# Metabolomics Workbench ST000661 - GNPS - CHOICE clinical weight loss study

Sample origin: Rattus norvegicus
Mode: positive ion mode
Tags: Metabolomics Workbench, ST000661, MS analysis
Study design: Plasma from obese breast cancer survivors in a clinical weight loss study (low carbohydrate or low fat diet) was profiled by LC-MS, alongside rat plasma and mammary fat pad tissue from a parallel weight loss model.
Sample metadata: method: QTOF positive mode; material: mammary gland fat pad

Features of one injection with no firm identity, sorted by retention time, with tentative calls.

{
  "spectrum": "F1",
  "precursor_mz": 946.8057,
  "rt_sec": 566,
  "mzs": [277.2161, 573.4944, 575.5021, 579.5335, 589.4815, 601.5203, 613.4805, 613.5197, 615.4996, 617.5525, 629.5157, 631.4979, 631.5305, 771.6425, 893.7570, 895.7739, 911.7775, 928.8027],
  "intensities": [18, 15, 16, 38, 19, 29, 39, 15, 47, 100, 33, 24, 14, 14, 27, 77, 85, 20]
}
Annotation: Likely formula C58H104O8 ([M+NH4]+, ion C58H108NO8+). Estimated probability 0.88.
Assigned peaks: 928.8027: C58H106NO7+; 911.7775: C58H103O7+; 893.7570: C58H101O6+; 771.6425: C48H85NO6+•; 631.5305: C40H71O5+; 631.4979: C39H67O6+; 629.5157: C40H69O5+; 617.5525: C40H73O4+; 615.4996: C39H67O5+; 613.5197: C40H69O4+; 601.5203: C39H69O4+; 589.4815: C37H65O5+; 579.5335: C37H71O4+; 575.5021: C37H67O4+; 277.2161: C18H29O2+

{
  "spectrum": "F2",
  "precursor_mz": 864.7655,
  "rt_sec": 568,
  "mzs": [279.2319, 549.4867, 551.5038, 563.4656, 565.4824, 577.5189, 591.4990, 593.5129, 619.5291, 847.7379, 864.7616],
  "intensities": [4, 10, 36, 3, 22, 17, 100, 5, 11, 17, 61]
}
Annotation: Ion formula probably C53H102NO7+.
Assigned peaks: 864.7616: precursor; 847.7379: C53H99O7+; 619.5291: C39H71O5+; 593.5129: C37H69O5+; 591.4990: C37H67O5+; 577.5189: C37H69O4+; 565.4824: C35H65O5+; 551.5038: C35H67O4+; 549.4867: C35H65O4+; 279.2319: C18H31O2+

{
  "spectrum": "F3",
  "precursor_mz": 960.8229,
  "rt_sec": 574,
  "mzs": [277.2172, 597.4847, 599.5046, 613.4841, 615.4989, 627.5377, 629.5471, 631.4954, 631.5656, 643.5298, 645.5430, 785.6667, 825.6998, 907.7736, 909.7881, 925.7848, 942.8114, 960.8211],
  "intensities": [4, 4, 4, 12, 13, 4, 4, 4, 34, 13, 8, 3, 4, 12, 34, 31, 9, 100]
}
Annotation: Ion formula probably C59H110NO8+. Class: Glycerolipids. Estimated probability 0.87.
Assigned peaks: 960.8211: precursor; 942.8114: C59H108NO7+; 925.7848: C59H105O7+; 907.7736: C59H103O6+; 785.6667: C50H89O6+; 645.5430: C41H73O5+; 643.5298: C41H71O5+; 631.5656: C41H75O4+; 631.4954: C39H67O6+; 629.5471: C41H73O4+; 627.5377: C41H71O4+; 615.4989: C39H67O5+; 599.5046: C39H67O4+; 277.2172: C18H29O2+

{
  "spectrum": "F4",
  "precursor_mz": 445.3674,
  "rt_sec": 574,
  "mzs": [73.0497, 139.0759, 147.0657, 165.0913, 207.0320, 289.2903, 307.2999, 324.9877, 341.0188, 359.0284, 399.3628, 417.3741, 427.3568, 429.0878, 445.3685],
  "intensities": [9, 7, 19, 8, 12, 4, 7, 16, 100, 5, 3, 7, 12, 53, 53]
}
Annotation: Likely siloxane background ion. Estimated probability 0.95.

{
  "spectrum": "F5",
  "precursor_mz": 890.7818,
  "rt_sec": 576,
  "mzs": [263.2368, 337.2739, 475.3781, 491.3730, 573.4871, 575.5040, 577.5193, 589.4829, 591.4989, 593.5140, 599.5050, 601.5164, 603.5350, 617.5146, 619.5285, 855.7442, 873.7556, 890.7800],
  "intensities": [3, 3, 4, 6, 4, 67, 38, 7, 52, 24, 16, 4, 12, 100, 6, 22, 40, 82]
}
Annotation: Ion formula probably C55H104NO7+.
Assigned peaks: 890.7800: precursor; 873.7556: C55H101O7+; 855.7442: C55H99O6+; 619.5285: C39H71O5+; 617.5146: C39H69O5+; 603.5350: C39H71O4+; 593.5140: C37H69O5+; 591.4989: C37H67O5+; 589.4829: C37H65O5+; 577.5193: C37H69O4+; 575.5040: C37H67O4+; 573.4871: C37H65O4+; 491.3730: C30H51O5+

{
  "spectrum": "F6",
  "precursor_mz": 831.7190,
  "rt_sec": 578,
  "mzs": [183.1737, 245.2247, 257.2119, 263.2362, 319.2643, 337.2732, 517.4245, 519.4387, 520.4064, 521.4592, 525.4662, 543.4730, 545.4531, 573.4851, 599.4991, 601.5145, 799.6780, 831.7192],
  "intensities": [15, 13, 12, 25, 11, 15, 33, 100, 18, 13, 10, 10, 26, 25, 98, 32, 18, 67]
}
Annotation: Unassigned.

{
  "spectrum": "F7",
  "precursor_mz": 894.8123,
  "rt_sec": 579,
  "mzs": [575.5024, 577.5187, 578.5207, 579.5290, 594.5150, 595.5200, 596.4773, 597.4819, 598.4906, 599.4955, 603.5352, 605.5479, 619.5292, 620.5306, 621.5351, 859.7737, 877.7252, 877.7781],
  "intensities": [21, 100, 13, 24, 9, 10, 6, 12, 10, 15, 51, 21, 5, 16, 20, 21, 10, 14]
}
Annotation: Ion formula probably C55H108NO7+.

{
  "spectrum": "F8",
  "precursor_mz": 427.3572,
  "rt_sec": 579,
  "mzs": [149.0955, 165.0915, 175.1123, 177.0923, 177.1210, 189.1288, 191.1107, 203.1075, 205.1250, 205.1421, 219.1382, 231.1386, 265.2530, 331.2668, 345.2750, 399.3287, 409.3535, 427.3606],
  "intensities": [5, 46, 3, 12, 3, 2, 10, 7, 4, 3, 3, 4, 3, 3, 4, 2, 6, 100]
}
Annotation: Likely formula C29H46O2 ([M+H]+, ion C29H47O2+). Class: Prenol lipids. Estimated probability 0.84.
Possible structures for C29H46O2 [M+H]+ (probability): CC(C)=CCCC(C)=CCCC(C)CCCC1(C)CCc2c(C)c(O)c(C)c(C)c2O1 (40%); C=CC(C(C)CCC=C(C)CCCC(C)C)C1(C)CCc2c(C)c(O)c(C)c(C)c2O1 (10%); Cc1c(C)c2c(c(C)c1O)CCC(C)(CCCC(C)CC=CC(C)C=CCC(C)C)O2 (8%); CC(C)=CCCC(C)CCCC(C)=CCCC1(C)CCc2c(C)c(O)c(C)c(C)c2O1 (in silico) (3%); something else (39%)
Assigned peaks: 427.3606: precursor; 399.3287: C27H43O2+; 265.2530: C18H33O+; 231.1386: C15H19O2+; 219.1382: C14H19O2+; 203.1075: C13H15O2+; 189.1288: C13H17O+; 177.0923: C11H13O2+; 175.1123: C12H15O+; 165.0915: C10H13O2+; 149.0955: C10H13O+

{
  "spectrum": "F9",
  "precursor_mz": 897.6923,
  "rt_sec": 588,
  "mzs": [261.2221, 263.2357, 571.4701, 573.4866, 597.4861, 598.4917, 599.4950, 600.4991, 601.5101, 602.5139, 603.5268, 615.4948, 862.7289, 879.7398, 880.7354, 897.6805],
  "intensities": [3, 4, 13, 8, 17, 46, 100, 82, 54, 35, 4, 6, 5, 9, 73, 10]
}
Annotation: The ion is C57H94NaO6+. Another ion of the same compound would help confirm this.

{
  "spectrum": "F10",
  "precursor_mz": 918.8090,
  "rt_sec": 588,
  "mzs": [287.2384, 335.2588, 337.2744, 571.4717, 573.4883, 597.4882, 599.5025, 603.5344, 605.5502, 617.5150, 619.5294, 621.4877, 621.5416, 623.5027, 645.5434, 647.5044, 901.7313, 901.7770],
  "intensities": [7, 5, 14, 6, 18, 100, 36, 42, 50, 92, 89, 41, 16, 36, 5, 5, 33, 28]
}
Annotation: The ion is C57H108NO7+. Class: Glycerolipids. Estimated probability 0.92.
Assigned peaks: 645.5434: C41H73O5+; 621.5416: C39H73O5+; 619.5294: C39H71O5+; 617.5150: C39H69O5+; 605.5502: C39H73O4+; 603.5344: C39H71O4+; 573.4883: C37H65O4+; 337.2744: C21H37O3+; 335.2588: C21H35O3+; 287.2384: C20H31O+

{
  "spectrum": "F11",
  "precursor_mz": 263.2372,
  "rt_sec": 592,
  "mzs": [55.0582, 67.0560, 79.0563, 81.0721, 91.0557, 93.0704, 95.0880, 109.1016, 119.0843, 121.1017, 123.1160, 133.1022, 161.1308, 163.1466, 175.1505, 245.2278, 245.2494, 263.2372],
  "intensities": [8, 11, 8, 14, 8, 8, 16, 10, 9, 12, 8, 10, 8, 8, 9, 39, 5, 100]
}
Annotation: The ion is C18H31O+. A better scan would help confirm this.

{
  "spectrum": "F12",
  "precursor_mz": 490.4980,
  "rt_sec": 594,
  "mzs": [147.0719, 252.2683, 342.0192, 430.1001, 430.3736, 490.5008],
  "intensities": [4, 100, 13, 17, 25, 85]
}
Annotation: Ranked ion formulas (unconfirmed): C33H64NO+ (score 0.56, explains 39%).

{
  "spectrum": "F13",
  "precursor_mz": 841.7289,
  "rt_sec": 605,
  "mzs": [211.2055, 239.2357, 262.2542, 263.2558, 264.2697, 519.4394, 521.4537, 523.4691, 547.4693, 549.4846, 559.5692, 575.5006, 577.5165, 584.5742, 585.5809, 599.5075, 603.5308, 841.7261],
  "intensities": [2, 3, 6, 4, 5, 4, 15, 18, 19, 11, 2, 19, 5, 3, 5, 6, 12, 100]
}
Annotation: Ion formula probably C54H97O6+.
Assigned peaks: 841.7261: precursor; 599.5075: C39H67O4+; 585.5809: C37H77O4+; 577.5165: C37H69O4+; 575.5006: C37H67O4+; 549.4846: C35H65O4+; 547.4693: C35H63O4+; 523.4691: C33H63O4+; 521.4537: C33H61O4+; 519.4394: C33H59O4+; 239.2357: C16H31O+; 211.2055: C14H27O+

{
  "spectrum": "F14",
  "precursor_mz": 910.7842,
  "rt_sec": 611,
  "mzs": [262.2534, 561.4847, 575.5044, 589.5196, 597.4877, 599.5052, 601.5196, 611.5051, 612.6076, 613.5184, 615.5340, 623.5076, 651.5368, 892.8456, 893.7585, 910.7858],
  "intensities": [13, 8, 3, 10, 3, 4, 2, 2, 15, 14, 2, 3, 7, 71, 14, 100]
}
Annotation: The ion is C58H104NO6+. Class: Glycerolipids. Estimated probability 0.99.
Assigned peaks: 910.7858: precursor; 893.7585: C58H101O6+; 651.5368: C43H71O4+; 623.5076: C41H67O4+; 613.5184: C40H69O4+; 612.6076: C42H78NO+; 599.5052: C39H67O4+; 589.5196: C38H69O4+; 561.4847: C36H65O4+; 262.2534: C18H32N+

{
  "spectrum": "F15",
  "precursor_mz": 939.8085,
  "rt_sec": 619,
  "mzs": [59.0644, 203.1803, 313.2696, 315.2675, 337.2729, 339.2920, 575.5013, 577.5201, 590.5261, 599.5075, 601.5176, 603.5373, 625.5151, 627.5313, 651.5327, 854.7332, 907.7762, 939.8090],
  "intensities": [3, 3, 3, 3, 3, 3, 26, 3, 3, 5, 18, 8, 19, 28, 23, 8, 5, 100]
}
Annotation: Ion formula probably C59H107N2O6+. Another ion of the same compound would help confirm this. Estimated probability 0.75.
Assigned peaks: 939.8090: precursor; 854.7332: C58H96NO3+; 603.5373: C39H71O4+; 599.5075: C39H67O4+; 577.5201: C37H69O4+; 337.2729: C21H37O3+; 315.2675: C22H35O+; 203.1803: C15H23+

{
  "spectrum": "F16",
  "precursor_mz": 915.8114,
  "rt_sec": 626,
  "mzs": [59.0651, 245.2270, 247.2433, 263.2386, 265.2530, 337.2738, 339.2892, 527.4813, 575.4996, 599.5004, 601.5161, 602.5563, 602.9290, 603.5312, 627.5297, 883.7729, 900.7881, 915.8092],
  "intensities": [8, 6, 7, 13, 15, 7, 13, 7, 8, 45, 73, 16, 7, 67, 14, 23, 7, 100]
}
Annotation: Ion formula probably C57H107N2O6+. Another ion of the same compound would help confirm this. Estimated probability 0.85.
Assigned peaks: 915.8092: precursor; 627.5297: C36H71N2O6+; 575.4996: C32H67N2O6+; 339.2892: C21H39O3+; 337.2738: C21H37O3+; 265.2530: C18H33O+; 263.2386: C18H31O+; 247.2433: C18H31+; 245.2270: C18H29+

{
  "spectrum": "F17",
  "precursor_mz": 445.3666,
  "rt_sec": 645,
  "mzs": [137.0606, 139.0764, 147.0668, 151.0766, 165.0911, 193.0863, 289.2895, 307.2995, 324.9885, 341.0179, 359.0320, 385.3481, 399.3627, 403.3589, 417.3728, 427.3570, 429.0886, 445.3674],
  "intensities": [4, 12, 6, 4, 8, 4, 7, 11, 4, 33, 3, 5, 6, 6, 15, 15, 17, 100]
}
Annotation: Likely siloxane background ion. Estimated probability 0.95.

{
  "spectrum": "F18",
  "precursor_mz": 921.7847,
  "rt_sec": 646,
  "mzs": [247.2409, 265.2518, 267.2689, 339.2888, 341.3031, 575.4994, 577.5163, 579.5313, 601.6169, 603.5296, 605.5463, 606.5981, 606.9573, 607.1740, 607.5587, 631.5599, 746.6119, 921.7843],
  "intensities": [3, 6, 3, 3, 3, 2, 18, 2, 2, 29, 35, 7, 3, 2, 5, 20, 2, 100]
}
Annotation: Ion formula probably C58H106NaO6+.
Assigned peaks: 921.7843: precursor; 631.5599: C39H76NaO4+; 605.5463: C37H74NaO4+; 603.5296: C37H72NaO4+; 575.4994: C35H68NaO4+; 341.3031: C21H41O3+; 267.2689: C18H35O+

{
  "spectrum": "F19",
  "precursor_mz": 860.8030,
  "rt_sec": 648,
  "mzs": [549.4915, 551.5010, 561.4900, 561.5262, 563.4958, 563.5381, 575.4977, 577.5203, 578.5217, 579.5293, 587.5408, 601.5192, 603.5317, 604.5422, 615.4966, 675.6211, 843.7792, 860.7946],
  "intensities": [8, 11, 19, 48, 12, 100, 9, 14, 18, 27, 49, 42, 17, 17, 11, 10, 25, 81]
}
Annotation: Losses from the precursor: NH3 to 843.7792. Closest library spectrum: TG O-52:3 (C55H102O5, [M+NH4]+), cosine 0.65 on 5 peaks; too weak to name it. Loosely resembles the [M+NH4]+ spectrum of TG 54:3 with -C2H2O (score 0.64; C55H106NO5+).

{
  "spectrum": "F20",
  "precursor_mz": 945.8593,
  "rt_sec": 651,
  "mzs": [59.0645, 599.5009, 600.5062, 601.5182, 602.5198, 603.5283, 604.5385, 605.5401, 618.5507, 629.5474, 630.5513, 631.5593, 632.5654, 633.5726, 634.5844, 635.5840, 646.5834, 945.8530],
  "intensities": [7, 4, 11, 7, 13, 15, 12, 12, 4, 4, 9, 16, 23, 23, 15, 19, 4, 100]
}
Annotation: Ion formula probably C60H114NO6+. What was isolated is the M+1 isotope of that ion.

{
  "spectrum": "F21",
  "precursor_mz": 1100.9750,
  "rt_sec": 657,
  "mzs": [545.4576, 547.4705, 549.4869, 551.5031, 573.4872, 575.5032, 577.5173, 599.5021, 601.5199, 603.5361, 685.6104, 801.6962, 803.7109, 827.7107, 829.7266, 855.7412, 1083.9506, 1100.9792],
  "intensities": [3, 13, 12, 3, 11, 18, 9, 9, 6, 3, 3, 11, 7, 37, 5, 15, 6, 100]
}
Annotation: Ion formula probably C69H130NO8+. Estimated probability 0.59.
Possible structures for C69H126O8 [M+NH4]+ (probability): CCCC=CCC=CCCCCCCCC(=O)OC(COC(=O)CCCCCCCC=CCCCCCC)COC(=O)CCCCCC(CCCCCCCCCCC)OC(=O)CCCCCCCCCCCCCCC (in silico) (7%); CCCC=CCC=CCCCCCCCC(=O)OC(COC(=O)CCCCCCCC=CCCCCCC)COC(=O)CCCCCCCC(CCCCCCCCC)OC(=O)CCCCCCCCCCCCCCC (in silico) (3%); something else (90%)
Assigned peaks: 1100.9792: precursor; 1083.9506: C69H127O8+; 855.7412: C55H99O6+; 829.7266: C53H97O6+; 827.7107: C53H95O6+; 803.7109: C51H95O6+; 801.6962: C51H93O6+; 685.6104: C45H81O4+

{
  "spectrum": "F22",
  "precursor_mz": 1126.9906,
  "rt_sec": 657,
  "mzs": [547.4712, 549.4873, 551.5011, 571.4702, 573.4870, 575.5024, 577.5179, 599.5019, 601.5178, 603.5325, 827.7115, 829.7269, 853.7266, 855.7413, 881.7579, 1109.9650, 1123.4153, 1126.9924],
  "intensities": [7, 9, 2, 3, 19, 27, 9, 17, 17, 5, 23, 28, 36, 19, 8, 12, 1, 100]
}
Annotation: Ion formula probably C71H132NO8+. Class: Glycerolipids. Estimated probability 0.67.
Assigned peaks: 1126.9924: precursor; 1109.9650: C71H129O8+; 881.7579: C57H101O6+; 855.7413: C55H99O6+; 853.7266: C55H97O6+; 829.7269: C53H97O6+; 827.7115: C53H95O6+

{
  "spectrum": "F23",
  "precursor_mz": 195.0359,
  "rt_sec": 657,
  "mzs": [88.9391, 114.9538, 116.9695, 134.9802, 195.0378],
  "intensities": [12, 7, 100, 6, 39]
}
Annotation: Likely inorganic or metal-containing ion. Estimated probability 0.80.

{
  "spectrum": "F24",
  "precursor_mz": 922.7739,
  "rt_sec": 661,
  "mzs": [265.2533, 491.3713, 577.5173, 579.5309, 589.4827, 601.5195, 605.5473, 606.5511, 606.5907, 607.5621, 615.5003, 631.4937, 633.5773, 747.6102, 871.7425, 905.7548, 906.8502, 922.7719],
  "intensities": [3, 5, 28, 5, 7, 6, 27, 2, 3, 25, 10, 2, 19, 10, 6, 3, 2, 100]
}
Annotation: Ion formula probably C59H102NO6+. What was isolated is the M+2 isotope of that ion. Estimated probability 0.73.

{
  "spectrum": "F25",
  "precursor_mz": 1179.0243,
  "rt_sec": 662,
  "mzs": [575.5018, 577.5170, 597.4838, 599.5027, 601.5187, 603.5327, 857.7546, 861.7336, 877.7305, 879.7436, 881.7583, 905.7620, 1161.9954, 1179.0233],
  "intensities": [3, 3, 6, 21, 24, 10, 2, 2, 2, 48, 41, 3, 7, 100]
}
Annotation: Ion formula probably C75H136NO8+. Estimated probability 0.66.
Possible structures for C75H132O8 [M+NH4]+ (probability): CCC=CCC=CCC=CCCCCCCCC(=O)OC(COC(=O)CCCCCCCC=CCC=CCCCCC)COC(=O)CCCCCC(CCCCCCCCCCC)OC(=O)CCCCCCCC=CCCCCCCCC (in silico) (11%); something else (89%)
Assigned peaks: 1179.0233: precursor; 1161.9954: C75H133O8+; 905.7620: C59H101O6+; 881.7583: C57H101O6+; 879.7436: C57H99O6+; 877.7305: C57H97O6+
